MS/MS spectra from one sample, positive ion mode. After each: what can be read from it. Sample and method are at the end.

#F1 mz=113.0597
INTENSE [above 20% of base peak] at m/z 69.0336 [C4H5O+ loss of C2H4O] 113.0597 [C6H9O2+ precursor].
MODERATE [5-20%] at m/z 67.0544 [C5H7+ loss of CH2O2] 70.0288 79.0543 96.0807.
FAINT [below 5%] at m/z 53.0026 57.0337 68.0495 69.0699 [C5H9+ loss of CO2] 70.0368 70.0652 71.0128 71.0492 [C4H7O+ loss of C2H2O] 72.0810 72.9371 85.0284 85.0648 95.0128 95.0491 [C6H7O+ loss of H2O] 96.0081 97.0647.
ID: Tentatively (Hydroxyethyl)methacrylate, C=C(C)C(=O)OCCO (C6H10O3, [M+H-H2O]+). Observed at 4.2 min.
Possible structures for C6H10O3 [M+H-H2O]+ (probability): (Hydroxyethyl)methacrylate, C=C(C)C(=O)OCCO 0.66; other 0.34

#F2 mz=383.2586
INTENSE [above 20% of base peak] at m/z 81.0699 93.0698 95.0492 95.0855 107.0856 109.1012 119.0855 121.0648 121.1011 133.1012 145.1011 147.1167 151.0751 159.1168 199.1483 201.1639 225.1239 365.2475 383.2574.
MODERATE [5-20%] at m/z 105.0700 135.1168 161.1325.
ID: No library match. No confident formula. Mass differences fit H2O to 365.2475. Low-mass fragments fit 161.1325 C12H17+, 159.1168 C12H15+, 147.1167 C11H15+, 145.1011 C11H13+, 135.1168 C10H15+, 133.1012 C10H13+, 121.1011 C9H13+, 121.0648 C8H9O+, 119.0855 C9H11+, 109.1012 C8H13+, 107.0856 C8H11+, 105.0700 C8H9+, 95.0855 C7H11+, 95.0492 C6H7O+, 93.0698 C7H9+, 81.0699 C6H9+. Observed at 4.2 min.

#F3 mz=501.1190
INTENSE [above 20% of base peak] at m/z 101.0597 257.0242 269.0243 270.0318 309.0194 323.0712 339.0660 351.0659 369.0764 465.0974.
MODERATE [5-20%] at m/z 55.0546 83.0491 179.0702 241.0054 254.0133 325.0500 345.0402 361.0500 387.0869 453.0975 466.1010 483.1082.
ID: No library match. Candidate ion formulas, none certain: C19H30ClO11S+, score 0.16. Mass differences fit H2O to 483.1082, 2 H2O to 465.0974, C5H8O4 to 369.0764, C6H10O5 to 339.0660. Low-mass fragments fit 101.0597 C5H9O2+, 83.0491 C5H7O+, 55.0546 C4H7+. Observed at 4.2 min.

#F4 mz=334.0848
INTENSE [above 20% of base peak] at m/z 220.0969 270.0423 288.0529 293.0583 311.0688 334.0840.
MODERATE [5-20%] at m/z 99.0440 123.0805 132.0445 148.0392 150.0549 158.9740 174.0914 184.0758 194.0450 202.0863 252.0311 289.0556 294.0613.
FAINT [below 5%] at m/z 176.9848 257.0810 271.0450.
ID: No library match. No confident formula. Low-mass fragments fit 123.0805 C8H11O+, 99.0440 C5H7O2+. Observed at 4.2 min.

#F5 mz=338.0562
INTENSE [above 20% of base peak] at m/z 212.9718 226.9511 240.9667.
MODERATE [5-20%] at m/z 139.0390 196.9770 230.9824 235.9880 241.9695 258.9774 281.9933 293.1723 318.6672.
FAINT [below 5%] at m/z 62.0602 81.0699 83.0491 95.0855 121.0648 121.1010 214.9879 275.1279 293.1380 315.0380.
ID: Reads as inorganic or metal-containing ion. This scan alone may not settle the call. Observed at 4.3 min.

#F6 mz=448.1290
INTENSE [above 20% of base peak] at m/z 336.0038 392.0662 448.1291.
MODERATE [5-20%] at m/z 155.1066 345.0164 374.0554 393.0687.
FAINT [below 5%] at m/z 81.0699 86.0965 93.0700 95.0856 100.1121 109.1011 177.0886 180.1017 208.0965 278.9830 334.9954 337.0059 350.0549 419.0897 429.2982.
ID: Reads as metal adduct ion. Observed at 4.4 min.

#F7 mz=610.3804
INTENSE [above 20% of base peak] at m/z 58.0654 [C3H8N+] 86.0600 [C4H8NO+] 86.0964 [C5H12N+] 114.0550 [C5H8NO2+] 157.0972 [C7H13N2O2+] 164.1070 [C10H14NO+] 175.1078 [C7H15N2O3+] 192.1019 [C11H14NO2+] 199.1447 [C10H19N2O2+] 202.1074 [C9H16NO4+] 277.1909 [C16H25N2O2+] 287.1601 [C13H23N2O5+] 451.2910 [C23H39N4O5+] 469.3018 [C23H41N4O6+] 497.2966 [C24H41N4O7+] 592.3705 [C30H50N5O7+ loss of H2O] 610.3804 [C30H52N5O8+ precursor].
MODERATE [5-20%] at m/z 194.1177 [C11H16NO2+] 210.1126 [C11H16NO3+] 384.2112 479.2857 [C24H39N4O6+] 483.2812 [C23H39N4O7+].
ID: Tentatively Hydroxydestruxin B, CCC(C)C1NC(=O)C2CCCN2C(=O)C(CC(C)(C)O)OC(=O)CCNC(=O)C(C)N(C)C(=O)C(C(C)C)N(C)C1=O or a related isomer (C30H51N5O8, [M+H]+). Likely class: Peptidomimetics. Observed at 4.5 min.
Possible structures for C30H51N5O8 [M+H]+ (probability): Hydroxydestruxin B, CCC(C)C1NC(=O)C2CCCN2C(=O)C(CC(C)(C)O)OC(=O)CCNC(=O)C(C)N(C)C(=O)C(C(C)C)N(C)C1=O 0.26; other 0.74

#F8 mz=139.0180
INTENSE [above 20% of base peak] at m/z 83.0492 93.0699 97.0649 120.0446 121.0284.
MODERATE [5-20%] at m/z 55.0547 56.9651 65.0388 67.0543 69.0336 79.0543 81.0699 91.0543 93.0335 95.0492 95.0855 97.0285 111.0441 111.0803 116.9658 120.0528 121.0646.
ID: Likely calcium adduct ion: CaC4H7N2O+. This scan alone may not settle the call. Observed at 4.5 min.

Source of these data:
Source: Alternaria
Acquired on: Q Exactive
Material: fungal culture extract
Method: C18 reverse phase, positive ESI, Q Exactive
Time: 3 weeks
Extract: ethyl acetate
Dataset: Chemical and Genetic Fungal Diversity
